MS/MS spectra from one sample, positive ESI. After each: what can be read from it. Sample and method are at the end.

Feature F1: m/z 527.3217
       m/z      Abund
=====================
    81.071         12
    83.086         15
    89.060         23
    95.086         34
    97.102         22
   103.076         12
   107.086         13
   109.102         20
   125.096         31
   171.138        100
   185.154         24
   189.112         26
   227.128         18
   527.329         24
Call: Best ion formula, uncertain: C28H47O9+. This ion alone may not settle the call. Confidence 0.57. tR 296 s.
Peaks: 527.329 C28H47O9+ (precursor); 227.128 C12H19O4+; 189.112 C9H17O4+; 185.154 C11H21O2+; 171.138 C10H19O2+; 125.096 C8H13O+; 109.102 C8H13+; 107.086 C8H11+; 103.076 C5H11O2+; 97.102 C7H13+; 95.086 C7H11+; 89.060 C4H9O2+; 83.086 C6H11+; 81.071 C6H9+

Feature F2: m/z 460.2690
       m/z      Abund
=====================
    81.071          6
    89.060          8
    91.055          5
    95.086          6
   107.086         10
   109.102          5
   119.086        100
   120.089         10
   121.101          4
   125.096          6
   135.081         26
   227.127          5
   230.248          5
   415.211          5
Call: Best ion formula, uncertain: C25H35N5NaO2+. This scan alone may not settle the call. Confidence 0.83. tR 295 s.
Peaks: 415.211 C23H28N4NaO2+ (loss of C2H7N); 227.127 C11H16N4Na+; 135.081 C9H11O+; 125.096 C8H13O+; 121.101 C9H13+; 119.086 C9H11+; 109.102 C8H13+; 107.086 C8H11+; 95.086 C7H11+; 91.055 C7H7+; 81.071 C6H9+

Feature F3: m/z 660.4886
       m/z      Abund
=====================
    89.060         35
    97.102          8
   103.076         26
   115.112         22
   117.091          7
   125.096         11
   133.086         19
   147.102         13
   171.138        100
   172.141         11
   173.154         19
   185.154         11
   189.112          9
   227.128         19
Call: Ion C32H70NO12+, likely [M+NH4]+ of C32H66O12; structure open. This scan alone may not settle the call. Confidence 0.77. tR 295 s.
Possible structures for C32H66O12 [M+NH4]+ (probability): 27% CCCCCCCCCCOCCOCCOCCOCCOCCOCCOCCOCCOCCOCCOCCO; 73% not listed
Peaks: 227.128 C12H19O4+; 189.112 C9H17O4+; 185.154 C11H21O2+; 173.154 C10H21O2+; 171.138 C10H19O2+; 147.102 C7H15O3+; 125.096 C8H13O+; 117.091 C6H13O2+; 115.112 C7H15O+; 103.076 C5H11O2+; 97.102 C7H13+; 89.060 C4H9O2+

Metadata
Listed for the study as a whole: Homo sapiens, environmental samples
Instrument: Orbitrap (Q-Exactive)
Preparation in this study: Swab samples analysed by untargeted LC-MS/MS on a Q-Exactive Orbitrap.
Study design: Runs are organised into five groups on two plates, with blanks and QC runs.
Run details: material: swab
